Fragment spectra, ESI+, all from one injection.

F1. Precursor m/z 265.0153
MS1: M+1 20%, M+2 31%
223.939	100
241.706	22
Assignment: Likely inorganic or metal-containing ion. This scan alone may not settle the call. tR 600 s. CE 35.

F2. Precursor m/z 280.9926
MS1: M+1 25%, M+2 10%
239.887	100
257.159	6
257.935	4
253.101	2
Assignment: Likely inorganic or metal-containing ion. tR 600 s. CE 35.

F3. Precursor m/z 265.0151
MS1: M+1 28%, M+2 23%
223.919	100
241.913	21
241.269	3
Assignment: Likely inorganic or metal-containing ion. This scan alone may not settle the call. tR 602 s. CE 35.

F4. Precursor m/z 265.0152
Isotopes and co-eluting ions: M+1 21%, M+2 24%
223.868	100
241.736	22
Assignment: Likely inorganic or metal-containing ion. tR 604 s. CE 35.

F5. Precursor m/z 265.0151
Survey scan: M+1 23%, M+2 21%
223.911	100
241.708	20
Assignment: Likely inorganic or metal-containing ion. This scan alone may not settle the call. tR 605 s. CE 35.

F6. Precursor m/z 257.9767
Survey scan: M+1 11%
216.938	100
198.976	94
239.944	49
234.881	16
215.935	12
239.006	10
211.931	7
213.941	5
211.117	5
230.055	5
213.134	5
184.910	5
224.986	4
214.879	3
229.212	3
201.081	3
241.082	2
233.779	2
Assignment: Likely inorganic or metal-containing ion. tR 606 s. CE 35.

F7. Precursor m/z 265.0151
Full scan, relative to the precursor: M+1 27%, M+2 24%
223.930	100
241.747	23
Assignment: Likely inorganic or metal-containing ion. This scan alone may not settle the call. tR 607 s. CE 35.

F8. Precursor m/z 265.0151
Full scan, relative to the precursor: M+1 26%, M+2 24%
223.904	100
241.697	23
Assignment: Likely inorganic or metal-containing ion. This scan alone may not settle the call. tR 608 s. CE 35.

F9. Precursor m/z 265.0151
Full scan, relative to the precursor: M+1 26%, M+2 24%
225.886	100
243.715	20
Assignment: Likely inorganic or metal-containing ion. This scan alone may not settle the call. tR 610 s. CE 35.

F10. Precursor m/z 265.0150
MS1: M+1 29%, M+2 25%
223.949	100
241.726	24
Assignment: Likely inorganic or metal-containing ion. This scan alone may not settle the call. tR 610 s. CE 35.

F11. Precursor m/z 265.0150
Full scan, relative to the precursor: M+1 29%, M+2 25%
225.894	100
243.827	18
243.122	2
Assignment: Likely inorganic or metal-containing ion. tR 611 s. CE 35.

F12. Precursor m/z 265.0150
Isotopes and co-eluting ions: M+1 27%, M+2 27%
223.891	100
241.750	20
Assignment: Likely inorganic or metal-containing ion. This scan alone may not settle the call. tR 612 s. CE 35.

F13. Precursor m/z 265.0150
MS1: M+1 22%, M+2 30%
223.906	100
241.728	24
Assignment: Likely inorganic or metal-containing ion. This scan alone may not settle the call. tR 614 s. CE 35.

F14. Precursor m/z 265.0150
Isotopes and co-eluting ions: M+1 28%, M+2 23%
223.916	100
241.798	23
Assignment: Likely inorganic or metal-containing ion. This scan alone may not settle the call. tR 616 s. CE 35.

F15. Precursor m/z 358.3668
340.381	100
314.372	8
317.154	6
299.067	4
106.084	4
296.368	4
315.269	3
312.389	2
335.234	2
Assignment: Tentative composition C22H48NO2+. This scan alone may not settle the call. Some main peaks are unassigned, so the spectrum may be mixed. tR 623 s. CE 35.

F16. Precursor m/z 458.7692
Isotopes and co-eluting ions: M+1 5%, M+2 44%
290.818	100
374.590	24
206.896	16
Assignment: Likely inorganic or metal-containing ion. This scan alone may not settle the call. tR 638 s. CE 35.

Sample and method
Listed for the study as a whole: Petroselinum crispum, blank sample
MS platform: LTQ-FT (Thermo Fisher Scientific)
Sample metadata: treatment: cultivation shelf grown, 15N labeled; organism: Petroselinum crispum; cultivar: Paramount; tissue: shoot
Project: LC-MS analysis of parsley
Repository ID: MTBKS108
